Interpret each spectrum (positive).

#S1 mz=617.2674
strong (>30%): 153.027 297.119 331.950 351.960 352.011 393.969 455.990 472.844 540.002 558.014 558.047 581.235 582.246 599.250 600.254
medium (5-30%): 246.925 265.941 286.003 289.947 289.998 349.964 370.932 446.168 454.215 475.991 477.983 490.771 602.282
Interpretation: Mass differences fit H2O to 599.250. No formula scored well. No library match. Observed at 5.7 min.

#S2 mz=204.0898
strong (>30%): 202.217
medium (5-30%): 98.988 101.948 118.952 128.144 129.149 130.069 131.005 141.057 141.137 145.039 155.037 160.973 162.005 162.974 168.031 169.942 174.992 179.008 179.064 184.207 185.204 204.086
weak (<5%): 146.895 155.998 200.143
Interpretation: No formula scored well. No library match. Observed at 5.9 min.

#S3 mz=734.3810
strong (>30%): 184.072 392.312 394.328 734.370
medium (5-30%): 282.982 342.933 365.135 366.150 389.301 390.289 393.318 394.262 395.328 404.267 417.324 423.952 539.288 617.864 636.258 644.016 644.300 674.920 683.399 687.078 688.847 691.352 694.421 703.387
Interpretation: Formula candidates: C38H56NO13+, score 0.16. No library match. Observed at 9.7 min.

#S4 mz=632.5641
strong (>30%): 632.558 [C38H75NNaO4+ (precursor)]
medium (5-30%): 323.256
weak (<5%): 136.114 137.063 150.128 [C10H16N+] 151.134 158.965 172.116 226.951 247.251 310.311 [C20H40NO+] 311.312 321.238 322.244 324.258 334.186 347.241 348.373 362.926 378.278 401.252 431.931 611.441 629.452 630.149 630.457 630.542 630.603
Interpretation: Probably Cer 38:1;O3, C38H75NO4, as [M+Na]+. This ion alone may not settle the call. Estimated probability 0.82. Observed at 14.3 min.

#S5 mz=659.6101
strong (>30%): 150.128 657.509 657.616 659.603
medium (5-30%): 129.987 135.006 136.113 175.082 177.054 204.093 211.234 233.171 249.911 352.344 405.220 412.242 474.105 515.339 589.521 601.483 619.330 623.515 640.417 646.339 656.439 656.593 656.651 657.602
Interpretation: Low-mass fragments fit 150.128 C10H16N+, 136.113 C9H14N+. No formula scored well. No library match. Observed at 14.3 min.

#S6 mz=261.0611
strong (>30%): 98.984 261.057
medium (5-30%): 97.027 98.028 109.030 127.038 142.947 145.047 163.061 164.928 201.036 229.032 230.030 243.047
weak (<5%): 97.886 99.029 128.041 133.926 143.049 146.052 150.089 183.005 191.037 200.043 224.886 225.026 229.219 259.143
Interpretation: Mass differences fit H2O to 243.047, CH4O to 229.032. No formula scored well. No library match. Observed at 0.3 min.

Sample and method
Sample origin: Streptococcus parasanguinis
MS platform: maXis
Material: biofilm extract
Project: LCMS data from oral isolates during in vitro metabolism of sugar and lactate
Keywords: oral bacteria
